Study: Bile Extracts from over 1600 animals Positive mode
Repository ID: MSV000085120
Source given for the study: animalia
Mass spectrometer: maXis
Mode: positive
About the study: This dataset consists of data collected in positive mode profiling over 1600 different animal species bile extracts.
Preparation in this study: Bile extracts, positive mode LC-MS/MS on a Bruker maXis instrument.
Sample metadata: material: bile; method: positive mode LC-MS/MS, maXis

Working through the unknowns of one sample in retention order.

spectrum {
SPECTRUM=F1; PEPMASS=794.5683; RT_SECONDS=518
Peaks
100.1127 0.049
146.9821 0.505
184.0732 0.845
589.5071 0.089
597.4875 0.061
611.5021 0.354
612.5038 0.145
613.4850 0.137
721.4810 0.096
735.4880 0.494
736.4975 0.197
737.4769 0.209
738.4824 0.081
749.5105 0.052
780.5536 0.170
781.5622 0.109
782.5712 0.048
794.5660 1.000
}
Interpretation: Ion formula probably C45H81NO8P+.
Annotated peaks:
100.1127: C6H14N+
721.4810: C41H70O8P+
749.5105: C43H74O8P+
780.5536: C44H79NO8P+
794.5660: C45H81NO8P+ precursor

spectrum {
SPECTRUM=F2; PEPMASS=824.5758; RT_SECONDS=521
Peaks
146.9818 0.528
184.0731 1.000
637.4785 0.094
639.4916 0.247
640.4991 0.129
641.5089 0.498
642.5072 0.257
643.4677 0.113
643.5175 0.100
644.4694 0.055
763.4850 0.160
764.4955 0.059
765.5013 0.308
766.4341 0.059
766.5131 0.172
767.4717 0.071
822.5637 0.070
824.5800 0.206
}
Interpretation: Ion formula probably C44H84NNaO9P+. (p = 0.54).
Annotated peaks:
640.4991: C35H72NNaO5P+
765.5013: C41H75NaO9P+
824.5800: C44H84NNaO9P+ precursor

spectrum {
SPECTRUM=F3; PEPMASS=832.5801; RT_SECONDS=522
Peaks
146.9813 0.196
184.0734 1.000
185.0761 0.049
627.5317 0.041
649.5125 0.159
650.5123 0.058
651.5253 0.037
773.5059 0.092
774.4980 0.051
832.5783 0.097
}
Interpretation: Ion formula probably C46H84NNaO8P+. Likely class: Glycerophospholipids. (p = 0.61).
Annotated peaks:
773.5059: C43H75NaO8P+
774.4980: C42H74NNaO8P+
832.5783: C46H84NNaO8P+ precursor

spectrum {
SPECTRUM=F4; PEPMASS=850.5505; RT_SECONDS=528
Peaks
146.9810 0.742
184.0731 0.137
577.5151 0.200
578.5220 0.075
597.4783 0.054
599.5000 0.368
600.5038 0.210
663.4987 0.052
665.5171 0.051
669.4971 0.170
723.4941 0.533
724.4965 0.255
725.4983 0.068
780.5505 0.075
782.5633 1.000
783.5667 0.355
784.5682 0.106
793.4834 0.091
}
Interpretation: Ion formula probably C45H82NNaO10P+. Another ion of the same compound would help confirm this. (p = 0.67)

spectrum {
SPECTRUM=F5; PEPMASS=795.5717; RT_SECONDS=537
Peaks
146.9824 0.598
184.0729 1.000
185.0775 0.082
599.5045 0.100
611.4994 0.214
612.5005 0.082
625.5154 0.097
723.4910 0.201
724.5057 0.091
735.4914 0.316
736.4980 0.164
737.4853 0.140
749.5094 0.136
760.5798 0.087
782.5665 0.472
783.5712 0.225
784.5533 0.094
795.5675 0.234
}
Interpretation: Ion formula probably C45H81NO8P+.

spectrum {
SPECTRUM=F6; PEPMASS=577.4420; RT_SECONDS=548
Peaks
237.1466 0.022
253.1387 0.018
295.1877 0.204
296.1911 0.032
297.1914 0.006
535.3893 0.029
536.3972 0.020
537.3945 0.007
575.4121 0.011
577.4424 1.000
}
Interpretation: Ion formula probably C35H61O6+. A better scan would help confirm this. (p = 0.83).
Annotated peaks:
237.1466: C14H21O3+
295.1877: C17H27O4+
577.4424: C35H61O6+ precursor

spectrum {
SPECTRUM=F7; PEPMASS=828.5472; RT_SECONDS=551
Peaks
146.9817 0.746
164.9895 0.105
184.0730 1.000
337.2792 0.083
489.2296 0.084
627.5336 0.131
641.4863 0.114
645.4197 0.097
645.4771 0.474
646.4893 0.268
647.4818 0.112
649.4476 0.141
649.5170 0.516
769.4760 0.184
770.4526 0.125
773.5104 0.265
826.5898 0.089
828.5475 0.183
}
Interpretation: The ion is C46H80NNaO8P+. Likely class: Glycerophospholipids. A better scan would help confirm this. (p = 0.93).
Annotated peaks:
769.4760: C43H71NaO8P+
828.5475: C46H80NNaO8P+ precursor

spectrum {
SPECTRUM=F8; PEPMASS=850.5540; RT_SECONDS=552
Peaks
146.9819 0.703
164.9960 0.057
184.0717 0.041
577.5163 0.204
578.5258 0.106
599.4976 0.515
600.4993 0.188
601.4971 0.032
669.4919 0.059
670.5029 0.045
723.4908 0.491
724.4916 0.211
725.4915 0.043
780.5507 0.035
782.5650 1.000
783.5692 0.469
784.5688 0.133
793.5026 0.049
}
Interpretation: Ion formula probably C45H82NNaO10P+. Another ion of the same compound would help confirm this. (p = 0.59).
Annotated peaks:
793.5026: C42H75NaO10P+

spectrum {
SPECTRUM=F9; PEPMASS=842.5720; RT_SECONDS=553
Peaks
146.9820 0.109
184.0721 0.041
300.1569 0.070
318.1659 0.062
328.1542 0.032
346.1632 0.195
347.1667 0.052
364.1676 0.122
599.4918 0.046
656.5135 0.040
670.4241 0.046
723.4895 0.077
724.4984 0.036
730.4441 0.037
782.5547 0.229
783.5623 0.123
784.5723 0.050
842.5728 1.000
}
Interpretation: Ion formula probably C47H82NNaO8P+. A better scan would help confirm this. (p = 0.58).
Annotated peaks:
724.4984: C42H72NNaO5P+
730.4441: C39H66NNaO8P+
783.5623: C46H81NaO6P+
842.5728: C47H82NNaO8P+ precursor

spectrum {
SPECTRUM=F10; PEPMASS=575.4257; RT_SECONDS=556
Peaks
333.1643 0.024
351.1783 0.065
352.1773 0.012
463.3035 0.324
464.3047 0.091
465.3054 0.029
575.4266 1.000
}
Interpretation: Likely formula C33H60O6 ([M+Na]+, ion C33H60NaO6+). A better scan would help confirm this. (p = 0.72).
Structure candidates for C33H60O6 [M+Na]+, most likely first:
tris(2-ethylhexyl) cyclohexane-1,2,4-tricarboxylate, CCCCC(CC)COC(=O)C1CCC(C(=O)OCC(CC)CCCC)C(C(=O)OCC(CC)CCCC)C1 (0.22)
tris(2-ethylhexyl) cyclohexane-1,3,5-tricarboxylate, CCCCC(CC)COC(=O)C1CC(C(=O)OCC(CC)CCCC)CC(C(=O)OCC(CC)CCCC)C1 (0.07)
tris(2-ethylhexyl) cyclohexane-1,2,3-tricarboxylate, CCCCC(CC)COC(=O)C1CCCC(C(=O)OCC(CC)CCCC)C1C(=O)OCC(CC)CCCC (0.03)
not listed (0.68)
Annotated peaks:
333.1643: C17H26NaO5+
351.1783: C17H28NaO6+
463.3035: C25H44NaO6+
575.4266: C33H60NaO6+ precursor

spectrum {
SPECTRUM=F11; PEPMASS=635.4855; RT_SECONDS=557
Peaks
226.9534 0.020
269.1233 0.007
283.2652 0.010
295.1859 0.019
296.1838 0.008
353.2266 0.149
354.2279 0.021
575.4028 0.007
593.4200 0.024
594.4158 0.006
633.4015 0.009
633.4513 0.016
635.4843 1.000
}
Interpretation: Likely formula C36H68O7 ([M+Na]+, ion C36H68NaO7+). A better scan would help confirm this. (p = 0.72).
Annotated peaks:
283.2652: C18H35O2+
295.1859: C15H28NaO4+
353.2266: C18H34NaO5+
635.4843: C36H68NaO7+ precursor

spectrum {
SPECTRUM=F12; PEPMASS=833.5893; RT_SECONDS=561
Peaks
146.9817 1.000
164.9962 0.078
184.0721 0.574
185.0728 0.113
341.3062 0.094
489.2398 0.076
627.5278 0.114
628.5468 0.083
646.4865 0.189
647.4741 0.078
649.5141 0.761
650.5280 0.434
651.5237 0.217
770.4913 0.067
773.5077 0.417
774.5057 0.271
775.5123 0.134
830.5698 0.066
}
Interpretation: Ion formula probably C48H83NO8P+. What was isolated is the M+1 isotope of that ion. (p = 0.71)

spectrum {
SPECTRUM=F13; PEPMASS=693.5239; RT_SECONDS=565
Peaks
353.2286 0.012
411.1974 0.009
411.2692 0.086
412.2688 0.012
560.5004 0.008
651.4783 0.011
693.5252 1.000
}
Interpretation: Likely inorganic or metal-containing ion. A better scan would help confirm this. (p = 0.78)

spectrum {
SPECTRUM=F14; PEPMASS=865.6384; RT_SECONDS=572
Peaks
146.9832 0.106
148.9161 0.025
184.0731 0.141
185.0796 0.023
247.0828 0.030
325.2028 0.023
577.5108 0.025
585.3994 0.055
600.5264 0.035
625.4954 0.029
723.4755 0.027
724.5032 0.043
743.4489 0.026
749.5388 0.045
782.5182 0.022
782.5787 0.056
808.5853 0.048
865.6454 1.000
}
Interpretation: Ion formula probably C49H90N2O8P+. Another ion of the same compound would help confirm this. (p = 0.50).
Annotated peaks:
185.0796: C9H13O4+
585.3994: C31H58N2O6P+
723.4755: C39H68N2O8P+
749.5388: C46H74N2O4P+
808.5853: C46H83NO8P+
865.6454: C49H90N2O8P+ precursor

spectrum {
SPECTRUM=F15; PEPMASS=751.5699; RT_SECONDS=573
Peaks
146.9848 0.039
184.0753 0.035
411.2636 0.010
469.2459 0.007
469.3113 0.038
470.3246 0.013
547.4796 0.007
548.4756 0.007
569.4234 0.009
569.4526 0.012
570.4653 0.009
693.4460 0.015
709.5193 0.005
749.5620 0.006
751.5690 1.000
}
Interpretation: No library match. Formula candidates: C41H81N2NaO6P+ 0.11.

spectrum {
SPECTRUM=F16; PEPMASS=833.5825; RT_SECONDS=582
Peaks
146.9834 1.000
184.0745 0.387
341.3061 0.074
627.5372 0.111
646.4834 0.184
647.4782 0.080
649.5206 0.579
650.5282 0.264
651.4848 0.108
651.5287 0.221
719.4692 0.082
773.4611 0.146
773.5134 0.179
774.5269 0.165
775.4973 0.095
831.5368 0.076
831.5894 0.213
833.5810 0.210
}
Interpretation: A weak lead: PC 40:7, C48H82NO8P, [M+H]+. What was isolated is the M+1 isotope of that ion. (p = 0.62)

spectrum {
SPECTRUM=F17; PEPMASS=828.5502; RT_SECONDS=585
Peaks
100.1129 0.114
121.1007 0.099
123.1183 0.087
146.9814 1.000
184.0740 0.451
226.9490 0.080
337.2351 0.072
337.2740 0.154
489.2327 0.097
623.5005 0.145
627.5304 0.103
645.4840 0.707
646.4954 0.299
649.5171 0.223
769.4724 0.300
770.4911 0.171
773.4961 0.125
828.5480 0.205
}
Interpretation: A weak lead: PC O-38:7;O, C46H80NO8P, [M+Na]+. (p = 0.59).
Annotated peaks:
100.1129: C6H14N+
121.1007: C9H13+
769.4724: C43H71NaO8P+
828.5480: C46H80NNaO8P+ precursor

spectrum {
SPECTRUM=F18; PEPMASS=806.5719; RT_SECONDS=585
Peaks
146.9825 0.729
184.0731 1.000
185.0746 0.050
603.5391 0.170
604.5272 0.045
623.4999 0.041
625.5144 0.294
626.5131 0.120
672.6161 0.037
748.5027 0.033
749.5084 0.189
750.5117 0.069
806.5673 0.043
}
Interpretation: A weak lead: PC 38:6, C46H80NO8P, [M+H]+. (p = 0.59).
Annotated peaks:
603.5391: C39H71O4+
604.5272: C38H70NO4+
749.5084: C43H74O8P+

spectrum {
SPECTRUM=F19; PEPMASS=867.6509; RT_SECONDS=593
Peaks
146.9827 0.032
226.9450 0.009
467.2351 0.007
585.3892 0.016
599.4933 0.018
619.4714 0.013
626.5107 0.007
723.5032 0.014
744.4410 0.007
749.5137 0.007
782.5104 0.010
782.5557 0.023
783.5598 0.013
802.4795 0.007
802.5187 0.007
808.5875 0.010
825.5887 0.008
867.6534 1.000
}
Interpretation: Ion formula probably C49H92N2O8P+.
Annotated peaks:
585.3892: C32H58O7P+
723.5032: C40H72N2O7P+
783.5598: C43H80N2O8P+
808.5875: C46H83NO8P+
867.6534: C49H92N2O8P+ precursor

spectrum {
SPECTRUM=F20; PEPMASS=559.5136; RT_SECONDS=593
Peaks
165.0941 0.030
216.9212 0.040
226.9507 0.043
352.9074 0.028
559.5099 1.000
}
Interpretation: Likely inorganic or metal-containing ion. A better scan would help confirm this. (p = 0.75)

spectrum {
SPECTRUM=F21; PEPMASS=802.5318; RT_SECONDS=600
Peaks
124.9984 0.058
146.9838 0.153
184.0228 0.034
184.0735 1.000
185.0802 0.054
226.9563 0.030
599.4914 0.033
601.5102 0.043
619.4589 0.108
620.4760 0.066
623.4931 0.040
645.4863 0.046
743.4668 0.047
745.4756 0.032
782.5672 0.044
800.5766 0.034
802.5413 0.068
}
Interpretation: Likely formula C46H76NO8P ([M+H]+, ion C46H77NO8P+). Likely class: Glycerophospholipids. (p = 0.82).
Annotated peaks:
124.9984: C2H6O4P+
185.0802: C9H13O4+
620.4760: C37H67NO4P+
743.4668: C43H68O8P+
802.5413: C46H77NO8P+ precursor

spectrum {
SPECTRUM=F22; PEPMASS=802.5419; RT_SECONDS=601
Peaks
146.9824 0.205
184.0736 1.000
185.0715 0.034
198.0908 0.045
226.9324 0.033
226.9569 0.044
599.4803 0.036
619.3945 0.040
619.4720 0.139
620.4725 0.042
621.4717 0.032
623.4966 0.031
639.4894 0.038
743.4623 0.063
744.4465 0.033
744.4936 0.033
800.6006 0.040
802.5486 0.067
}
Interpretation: Likely formula C46H76NO8P ([M+H]+, ion C46H77NO8P+). Likely class: Glycerophospholipids. A better scan would help confirm this. (p = 0.76).
Annotated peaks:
198.0908: C13H12NO+
743.4623: C43H68O8P+

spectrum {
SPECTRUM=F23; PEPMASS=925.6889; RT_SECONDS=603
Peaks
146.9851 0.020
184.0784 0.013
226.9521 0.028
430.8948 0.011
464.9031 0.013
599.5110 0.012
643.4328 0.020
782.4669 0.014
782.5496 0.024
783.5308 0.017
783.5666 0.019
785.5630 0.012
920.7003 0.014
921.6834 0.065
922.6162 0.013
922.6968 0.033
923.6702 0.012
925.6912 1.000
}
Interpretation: Ion formula probably C52H98N2O9P+. A better scan would help confirm this.

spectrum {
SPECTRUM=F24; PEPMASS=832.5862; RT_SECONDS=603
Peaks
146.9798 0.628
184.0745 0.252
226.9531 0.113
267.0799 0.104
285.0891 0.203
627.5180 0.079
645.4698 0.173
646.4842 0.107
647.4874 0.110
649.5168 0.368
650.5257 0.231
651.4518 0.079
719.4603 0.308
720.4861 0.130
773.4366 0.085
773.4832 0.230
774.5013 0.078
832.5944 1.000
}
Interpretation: Ion formula probably C46H84NNaO8P+. Likely class: Glycerophospholipids. A better scan would help confirm this. (p = 0.75).
Annotated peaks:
646.4842: C35H69NO7P+
719.4603: C39H69NaO8P+
774.5013: C42H74NNaO8P+

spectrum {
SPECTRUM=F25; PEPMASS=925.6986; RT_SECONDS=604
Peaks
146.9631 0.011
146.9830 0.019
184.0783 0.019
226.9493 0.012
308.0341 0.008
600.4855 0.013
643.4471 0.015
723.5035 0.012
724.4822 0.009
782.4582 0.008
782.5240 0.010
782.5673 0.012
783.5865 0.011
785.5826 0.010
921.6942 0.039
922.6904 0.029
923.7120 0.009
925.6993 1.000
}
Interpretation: Ion formula probably C52H98N2O9P+.
